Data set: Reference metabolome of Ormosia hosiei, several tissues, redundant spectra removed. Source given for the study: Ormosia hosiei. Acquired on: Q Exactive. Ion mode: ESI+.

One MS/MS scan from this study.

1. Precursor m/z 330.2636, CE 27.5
DOMINANT (60-100%): 98.985. MAJOR (25-60%): 314.102, 101.060 [C5H9O2+], 189.112 [C9H17O4+], 315.110, 277.216 [C18H29O2+ loss of 2 H2O + NH3]. MINOR (5-25%): 97.102 [C7H13+], 71.086 [C5H11+], 125.096 [C8H13O+], 192.102, 87.045 [C4H7O2+], 99.081 [C6H11O+], 256.263 [C16H34NO+ loss of C2H2O3], 55.055 [C4H7+].
What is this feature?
Likely formula C18H32O4 ([M+NH4]+, ion C18H36NO4+).
